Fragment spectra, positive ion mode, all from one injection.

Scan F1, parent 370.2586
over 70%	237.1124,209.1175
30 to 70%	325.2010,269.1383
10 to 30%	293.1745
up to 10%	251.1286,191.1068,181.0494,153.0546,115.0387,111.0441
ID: Best ion formula, uncertain: C20H36NO5+. (p = 0.60). Eluted at 605 s.
Peaks: 153.0546 C8H9O3+; 181.0494 C9H9O4+; 209.1175 C12H17O3+; 269.1383 C14H21O5+; 293.1745 C17H25O4+ loss of C3H11NO; 325.2010 C18H29O5+ loss of C2H7N

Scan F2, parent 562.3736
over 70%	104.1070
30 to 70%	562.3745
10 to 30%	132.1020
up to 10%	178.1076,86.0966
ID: [M+H]+ of C32H51NO7; a weak lead is LDGCC 22:6, CCC=CCC=CCC=CCC=CCC=CCC=CCCC(=O)OCC(O)COC(OCC[N+](C)(C)C)C(=O)[O-] or something close to it. Likely class: Glycerolipids. (p = 0.67). Eluted at 605 s.
Ranked candidates for C32H51NO7 [M+H]+: LDGCC 22:6, CCC=CCC=CCC=CCC=CCC=CCC=CCCC(=O)OCC(O)COC(OCC[N+](C)(C)C)C(=O)[O-]: 0.67; CCC=CCC=CCC=CCC=CCC=CCC=CCCC(=O)OC(CO)COC(OCC[N+](C)(C)C)C(=O)[O-] (in silico): 0.03; other: 0.30
Peaks: 86.0966 C5H12N+; 104.1070 C5H14NO+; 132.1020 C6H14NO2+; 178.1076 C7H16NO4+; 562.3745 C32H52NO7+ precursor

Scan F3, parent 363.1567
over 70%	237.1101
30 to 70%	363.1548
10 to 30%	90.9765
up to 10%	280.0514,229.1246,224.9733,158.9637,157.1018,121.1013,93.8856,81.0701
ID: Formula candidates: C21H24NaO4+ (56% of fragment height). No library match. Eluted at 606 s.

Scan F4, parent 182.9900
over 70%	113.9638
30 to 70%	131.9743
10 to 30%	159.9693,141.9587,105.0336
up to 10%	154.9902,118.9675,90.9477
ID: Likely inorganic or metal-containing ion. (p = 0.80). Eluted at 608 s.

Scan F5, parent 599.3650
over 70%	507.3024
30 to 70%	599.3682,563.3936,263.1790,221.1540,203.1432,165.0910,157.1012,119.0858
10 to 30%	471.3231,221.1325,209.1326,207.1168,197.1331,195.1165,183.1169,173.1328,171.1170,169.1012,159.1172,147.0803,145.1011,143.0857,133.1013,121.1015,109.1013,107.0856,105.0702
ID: Fragments with one fitting formula: 173.1328 C13H17+, 171.1170 C13H15+, 169.1012 C13H13+, 159.1172 C12H15+, 157.1012 C12H13+, 145.1011 C11H13+, 143.0857 C11H11+, 133.1013 C10H13+, 121.1015 C9H13+, 119.0858 C9H11+, 109.1013 C8H13+, 107.0856 C8H11+, 105.0702 C8H9+. Formula candidates: C29H51N4O9+ (95% of fragment height). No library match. Eluted at 615 s.

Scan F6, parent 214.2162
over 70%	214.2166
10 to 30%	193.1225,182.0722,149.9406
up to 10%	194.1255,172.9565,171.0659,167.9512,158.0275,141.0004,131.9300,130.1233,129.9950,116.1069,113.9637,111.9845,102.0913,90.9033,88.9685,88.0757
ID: Likely inorganic or metal-containing ion. This scan alone may not settle the call. (p = 0.78). Eluted at 616 s.

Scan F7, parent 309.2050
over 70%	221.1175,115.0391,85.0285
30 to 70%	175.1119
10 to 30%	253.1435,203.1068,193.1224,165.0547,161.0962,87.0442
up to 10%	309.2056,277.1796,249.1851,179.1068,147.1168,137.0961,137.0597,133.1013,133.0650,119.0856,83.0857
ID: Likely formula C18H28O4 ([M+H]+, ion C18H29O4+). (p = 0.84). Eluted at 617 s.
Peaks: 85.0285 C4H5O2+; 87.0442 C4H7O2+; 115.0391 C5H7O3+; 133.1013 C10H13+; 137.0597 C8H9O2+; 161.0962 C11H13O+; 165.0547 C9H9O3+; 175.1119 C12H15O+; 179.1068 C11H15O2+; 193.1224 C12H17O2+; 221.1175 C13H17O3+ loss of C5H12O; 253.1435 C14H21O4+ loss of C4H8; 309.2056 C18H29O4+ precursor

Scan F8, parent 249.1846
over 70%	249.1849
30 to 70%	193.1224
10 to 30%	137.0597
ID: [M+H]+ of C16H24O2, probably 3',5'-Bis(tert-butyl)-4'-hydroxyacetophenone, CC(=O)c1cc(C(C)(C)C)c(O)c(C(C)(C)C)c1. (p = 0.86). Eluted at 618 s.
Ranked candidates for C16H24O2 [M+H]+: 3',5'-Bis(tert-butyl)-4'-hydroxyacetophenone, CC(=O)c1cc(C(C)(C)C)c(O)c(C(C)(C)C)c1: 0.86; 1-(3,5-dibutyl-4-hydroxyphenyl)ethanone, CCCCc1cc(C(C)=O)cc(CCCC)c1O: 0.04; other: 0.10
Peaks: 137.0597 C8H9O2+; 193.1224 C12H17O2+ from *c1cc(C(C)=O)cc(C(C)(C)C)c1O; 249.1849 C16H25O2+ precursor

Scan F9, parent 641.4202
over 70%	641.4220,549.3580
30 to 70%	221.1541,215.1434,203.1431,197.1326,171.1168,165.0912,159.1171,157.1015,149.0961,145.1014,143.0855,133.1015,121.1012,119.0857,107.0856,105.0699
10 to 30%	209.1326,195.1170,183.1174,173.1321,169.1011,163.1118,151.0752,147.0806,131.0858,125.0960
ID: The ion is C42H57O5+. (p = 0.95). Eluted at 620 s.
Ranked candidates for C42H58O6 [M+H-H2O]+: Fucoxanthin, CC(=O)OC1CC(C)(C)C(=C=CC(C)=CC=CC(C)=CC=CC=C(C)C=CC=C(C)C(=O)CC23OC2(C)CC(O)CC3(C)C)C(C)(O)C1: 0.23; other: 0.77
Peaks: 105.0699 C8H9+; 107.0856 C8H11+; 119.0857 C9H11+; 121.1012 C9H13+; 125.0960 C8H13O+; 131.0858 C10H11+; 133.1015 C10H13+; 143.0855 C11H11+; 145.1014 C11H13+; 147.0806 C10H11O+; 149.0961 C10H13O+; 151.0752 C9H11O2+; 157.1015 C12H13+; 159.1171 C12H15+; 163.1118 C11H15O+; 165.0912 C10H13O2+; 169.1011 C13H13+; 171.1168 C13H15+; 173.1321 C13H17+; 183.1174 C14H15+; 195.1170 C15H15+; 197.1326 C15H17+; 203.1431 C14H19O+; 209.1326 C16H17+; 215.1434 C15H19O+; 221.1541 C14H21O2+; 549.3580 C35H49O5+ loss of C7H8; 641.4220 C42H57O5+ precursor

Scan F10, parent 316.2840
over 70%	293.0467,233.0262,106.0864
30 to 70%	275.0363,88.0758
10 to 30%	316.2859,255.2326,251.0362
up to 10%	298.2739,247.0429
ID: Likely formula C18H37NO3 ([M+H]+, ion C18H38NO3+). Some main peaks are unassigned, so the spectrum may be mixed. Eluted at 622 s.

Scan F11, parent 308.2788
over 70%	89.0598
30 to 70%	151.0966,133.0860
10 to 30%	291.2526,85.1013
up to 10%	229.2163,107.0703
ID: [M+NH4]+ of C16H34O4; a weak lead is 2-[2-(2-decoxyethoxy)ethoxy]ethanol, CCCCCCCCCCOCCOCCOCCO or something close to it. Likely class: Organooxygen compounds. (p = 0.56). Eluted at 622 s.
Ranked candidates for C16H34O4 [M+NH4]+: 2-[2-(2-decoxyethoxy)ethoxy]ethanol, CCCCCCCCCCOCCOCCOCCO: 0.56; 2-[2-[2-(8-methylnonoxy)ethoxy]ethoxy]ethanol, CC(C)CCCCCCCOCCOCCOCCO: 0.11; other: 0.33
Peaks: 85.1013 C6H13+; 107.0703 C4H11O3+; 151.0966 C6H15O4+; 291.2526 C16H35O4+ loss of NH3

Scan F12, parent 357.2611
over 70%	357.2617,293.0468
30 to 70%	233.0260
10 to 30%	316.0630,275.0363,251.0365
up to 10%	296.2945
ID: The ion is C18H38NaO5+. Another ion of the same compound would help confirm this. Some main peaks are unassigned, so the spectrum may be mixed. Eluted at 622 s.

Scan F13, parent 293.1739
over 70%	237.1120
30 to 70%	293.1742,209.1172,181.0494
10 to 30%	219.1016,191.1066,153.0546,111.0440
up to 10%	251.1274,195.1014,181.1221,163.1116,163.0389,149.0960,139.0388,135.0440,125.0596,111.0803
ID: Likely formula C17H24O4 ([M+H]+, ion C17H25O4+). (p = 0.84). Eluted at 626 s.
Peaks: 111.0440 C6H7O2+; 153.0546 C8H9O3+; 163.0389 C9H7O3+; 181.0494 C9H9O4+; 191.1066 C12H15O2+; 195.1014 C11H15O3+ loss of C6H10O; 209.1172 C12H17O3+ loss of C5H8O; 219.1016 C13H15O3+ loss of C4H10O; 237.1120 C13H17O4+ loss of C4H8; 293.1742 C17H25O4+ precursor

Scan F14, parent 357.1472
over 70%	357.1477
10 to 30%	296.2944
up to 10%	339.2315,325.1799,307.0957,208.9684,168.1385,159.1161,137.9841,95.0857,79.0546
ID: Fragments with one fitting formula: 168.1385 C10H18NO+, 95.0857 C7H11+. No formula scored well. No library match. Eluted at 629 s.

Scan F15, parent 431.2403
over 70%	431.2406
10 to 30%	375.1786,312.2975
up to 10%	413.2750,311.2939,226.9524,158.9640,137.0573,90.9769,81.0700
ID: Best ion formula, uncertain: C25H35O6+. This scan alone may not settle the call. Eluted at 632 s.

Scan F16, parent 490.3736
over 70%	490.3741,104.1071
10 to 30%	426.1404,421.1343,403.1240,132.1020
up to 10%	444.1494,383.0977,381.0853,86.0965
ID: [M+H]+ of C26H51NO7; probably LDGCC 16:0, CCCCCCCCCCCCCCCC(=O)OCC(O)COC(OCC[N+](C)(C)C)C(=O)[O-] or a near isomer. (p = 0.81). Eluted at 636 s.
Ranked candidates for C26H51NO7 [M+H]+: LDGCC 16:0, CCCCCCCCCCCCCCCC(=O)OCC(O)COC(OCC[N+](C)(C)C)C(=O)[O-]: 0.25; other: 0.75
Peaks: 104.1071 C5H14NO+; 132.1020 C6H14NO2+; 490.3741 C26H52NO7+ precursor

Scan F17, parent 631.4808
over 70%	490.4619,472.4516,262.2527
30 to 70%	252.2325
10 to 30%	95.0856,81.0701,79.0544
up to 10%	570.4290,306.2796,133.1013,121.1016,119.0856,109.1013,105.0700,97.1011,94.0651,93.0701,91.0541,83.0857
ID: Likely the lipid PE-Cer 32:2;O2 (C34H67N2O6P, [M+H]+). (p = 0.73). Eluted at 636 s.
Peaks: 79.0544 C6H7+; 81.0701 C6H9+; 83.0857 C6H11+; 91.0541 C7H7+; 93.0701 C7H9+; 94.0651 C6H8N+; 95.0856 C7H11+; 97.1011 C7H13+; 105.0700 C8H9+; 109.1013 C8H13+; 119.0856 C9H11+; 133.1013 C10H13+; 252.2325 C16H30NO+; 262.2527 C18H32N+; 472.4516 C32H58NO+; 490.4619 C32H60NO2+

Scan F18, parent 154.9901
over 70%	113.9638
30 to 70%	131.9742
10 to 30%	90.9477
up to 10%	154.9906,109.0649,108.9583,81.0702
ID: Likely iron adduct ion: FeC4H7N2O+. (p = 0.92). Eluted at 637 s.

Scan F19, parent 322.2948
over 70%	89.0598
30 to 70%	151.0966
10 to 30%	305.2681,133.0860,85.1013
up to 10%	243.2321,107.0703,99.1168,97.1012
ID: [M+NH4]+ of C17H36O4; a weak lead is 2-[2-(2-undecoxyethoxy)ethoxy]ethanol, CCCCCCCCCCCOCCOCCOCCO or something close to it. Likely class: Organooxygen compounds. (p = 0.69). Eluted at 639 s.
Ranked candidates for C17H36O4 [M+NH4]+: 2-[2-(2-undecoxyethoxy)ethoxy]ethanol, CCCCCCCCCCCOCCOCCOCCO: 0.69; 2-[2-[2-(9-methyldecoxy)ethoxy]ethoxy]ethanol, CC(C)CCCCCCCCOCCOCCOCCO: 0.07; other: 0.24
Peaks: 85.1013 C6H13+; 107.0703 C4H11O3+; 151.0966 C6H15O4+; 305.2681 C17H37O4+ loss of NH3

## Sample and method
Source given for the study: environmental samples
MS platform: Q Exactive
Latitude and longitude as deposited: 34.85 N, 121.55 W
Material: seawater dissolved organic matter
Extract: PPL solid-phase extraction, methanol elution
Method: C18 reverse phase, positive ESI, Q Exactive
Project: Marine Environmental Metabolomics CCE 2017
